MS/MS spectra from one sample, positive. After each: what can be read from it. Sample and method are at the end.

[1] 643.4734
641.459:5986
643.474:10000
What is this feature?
C34H68NaO9+; most likely C34H68O9 as [M+Na]+. No structure assigned. RT = 7.2 min

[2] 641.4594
137.133:52 (C10H17+)
163.149:69 (C12H19+)
199.169:82 (C12H23O2+)
200.172:62
227.198:172
339.325:564 (C22H43O2+)
340.331:169
399.389:50
469.315:92 (C24H46NaO7+)
620.595:57
638.538:80
639.450:57
641.459:10000 (C34H66NaO9+ precursor)
What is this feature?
Best ion formula, uncertain: C34H66NaO9+. This ion alone may not settle the call. RT = 7.2 min

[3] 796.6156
199.170:309
227.202:10000 (C14H27O2+)
228.205:1416
255.233:334
796.616:2681 (C42H86NO12+ precursor)
Best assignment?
Tentatively CCCCCCCCCCCC(=O)OCCOCCOCCOCCOCCOCCOCCOCCOCCOC(=O)CCCCCCCCCCC or a related isomer (C42H82O12, [M+NH4]+). RT = 7.3 min.
Chance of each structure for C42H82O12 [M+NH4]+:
- CCCCCCCCCCCC(=O)OCCOCCOCCOCCOCCOCCOCCOCCOCCOC(=O)CCCCCCCCCCC 58%
- CCCCCCCCCCCCCC(=O)OCCOCCOCCOCCOCCOCCOCCOCCOCCOC(=O)CCCCCCCCC (in silico) 3%
- something else 39%

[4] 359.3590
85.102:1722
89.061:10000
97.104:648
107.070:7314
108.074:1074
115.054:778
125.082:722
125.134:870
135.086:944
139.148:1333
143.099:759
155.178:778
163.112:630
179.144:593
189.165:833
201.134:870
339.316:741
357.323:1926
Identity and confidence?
Small ions: 139.148 C10H19+, 115.054 C9H7+, 107.070 C4H11O3+. RT = 7.5 min

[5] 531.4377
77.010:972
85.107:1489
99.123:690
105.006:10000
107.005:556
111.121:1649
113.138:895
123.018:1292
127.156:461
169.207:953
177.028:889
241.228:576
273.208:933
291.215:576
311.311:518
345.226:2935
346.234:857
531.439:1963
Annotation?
Ranked ion formulas (unconfirmed): C29H59N2O6+, score 0.71. Top candidate: [M+H]+ of C29H58N2O6. If C29H59N2O6+: peaks explained: 345.226 C18H33O6+, 291.215 C15H31O5+, 241.228 C14H29N2O+. RT = 8.0 min

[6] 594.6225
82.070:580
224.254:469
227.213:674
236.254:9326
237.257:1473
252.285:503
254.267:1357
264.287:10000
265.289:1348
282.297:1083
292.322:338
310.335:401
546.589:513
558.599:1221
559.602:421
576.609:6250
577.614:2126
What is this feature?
Mass differences fit H2O to 576.609, 2 H2O to 558.599. RT = 8.2 min

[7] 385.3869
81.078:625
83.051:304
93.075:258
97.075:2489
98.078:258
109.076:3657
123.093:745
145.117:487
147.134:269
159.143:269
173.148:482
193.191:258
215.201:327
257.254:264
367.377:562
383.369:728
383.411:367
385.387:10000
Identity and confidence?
Mass differences fit H2O to 367.377. Small ions: 109.076 C6H9N2+. RT = 8.6 min

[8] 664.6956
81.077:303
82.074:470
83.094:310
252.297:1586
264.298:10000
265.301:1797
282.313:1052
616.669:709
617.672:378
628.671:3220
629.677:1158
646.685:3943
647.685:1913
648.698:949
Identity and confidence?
Best ion formula, uncertain: C44H90NO2+. Much of the strong signal is not assigned to this ion. RT = 8.7 min

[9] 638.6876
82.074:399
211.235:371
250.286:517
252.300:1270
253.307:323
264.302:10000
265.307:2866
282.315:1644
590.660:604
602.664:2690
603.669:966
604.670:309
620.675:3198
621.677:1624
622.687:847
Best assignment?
Mass differences fit H2O to 620.675, 2 H2O to 602.664. RT = 8.9 min

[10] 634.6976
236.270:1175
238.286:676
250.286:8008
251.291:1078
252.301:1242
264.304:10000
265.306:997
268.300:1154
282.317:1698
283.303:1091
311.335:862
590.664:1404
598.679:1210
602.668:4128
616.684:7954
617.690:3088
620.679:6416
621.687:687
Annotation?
Mass differences fit H2O to 616.684, CH4O to 602.668, 2 H2O to 598.679. RT = 9.0 min

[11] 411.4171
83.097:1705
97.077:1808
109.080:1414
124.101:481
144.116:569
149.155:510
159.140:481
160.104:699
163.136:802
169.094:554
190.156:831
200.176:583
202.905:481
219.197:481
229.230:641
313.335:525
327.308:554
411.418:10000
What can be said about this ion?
Small ions: 97.077 C5H9N2+. RT = 9.0 min

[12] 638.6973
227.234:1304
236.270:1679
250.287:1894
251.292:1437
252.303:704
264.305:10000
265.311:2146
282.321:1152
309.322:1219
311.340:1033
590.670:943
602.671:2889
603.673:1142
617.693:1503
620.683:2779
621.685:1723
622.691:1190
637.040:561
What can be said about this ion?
Mass differences fit H2O to 620.683. RT = 9.1 min

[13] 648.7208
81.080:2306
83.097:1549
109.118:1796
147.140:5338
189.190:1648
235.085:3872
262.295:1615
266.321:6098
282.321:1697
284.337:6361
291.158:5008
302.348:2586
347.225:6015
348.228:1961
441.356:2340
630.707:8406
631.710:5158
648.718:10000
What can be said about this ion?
Mass differences fit H2O to 630.707. RT = 9.1 min

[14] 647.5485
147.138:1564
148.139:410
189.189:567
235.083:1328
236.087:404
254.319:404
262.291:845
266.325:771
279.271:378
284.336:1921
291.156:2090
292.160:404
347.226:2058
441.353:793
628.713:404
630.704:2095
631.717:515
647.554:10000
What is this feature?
Small ions: 147.138 C8H19O2+. RT = 9.1 min

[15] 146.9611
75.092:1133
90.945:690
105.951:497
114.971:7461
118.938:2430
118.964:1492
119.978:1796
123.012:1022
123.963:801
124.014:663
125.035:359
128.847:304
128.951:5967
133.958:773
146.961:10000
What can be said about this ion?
Likely inorganic or metal-containing ion. RT = 10.5 min

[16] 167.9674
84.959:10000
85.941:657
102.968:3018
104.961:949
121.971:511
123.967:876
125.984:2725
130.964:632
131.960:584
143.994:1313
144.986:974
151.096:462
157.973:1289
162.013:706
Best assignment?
Likely inorganic or metal-containing ion. A better scan would help confirm this. RT = 10.5 min

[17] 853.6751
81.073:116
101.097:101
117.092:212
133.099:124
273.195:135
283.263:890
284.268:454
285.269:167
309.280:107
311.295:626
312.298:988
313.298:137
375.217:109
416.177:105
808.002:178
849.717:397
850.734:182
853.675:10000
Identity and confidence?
Composition C48H94NaO10+; not identified further. This ion alone may not settle the call. RT = 11.8 min

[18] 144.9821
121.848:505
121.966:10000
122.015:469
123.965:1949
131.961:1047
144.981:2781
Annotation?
Likely inorganic or metal-containing ion. RT = 11.9 min

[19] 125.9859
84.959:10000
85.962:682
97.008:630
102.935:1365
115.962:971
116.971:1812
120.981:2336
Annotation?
Likely inorganic or metal-containing ion. RT = 12.9 min

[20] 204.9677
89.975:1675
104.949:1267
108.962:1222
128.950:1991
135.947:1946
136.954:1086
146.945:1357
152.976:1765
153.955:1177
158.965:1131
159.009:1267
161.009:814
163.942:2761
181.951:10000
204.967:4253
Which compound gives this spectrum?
Likely inorganic or metal-containing ion. A better scan would help confirm this. RT = 13.0 min

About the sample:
Organism or sample type: Homo sapiens
Acquired on: maXis
Study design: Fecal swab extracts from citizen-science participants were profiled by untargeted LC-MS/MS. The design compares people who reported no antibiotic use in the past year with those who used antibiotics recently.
Extract: 90% ethanol
Material: feces (swab extract)
Method: RP C18 LC-MS/MS positive, maXis qTOF
Study: AMG 500 antibiotics 09222016
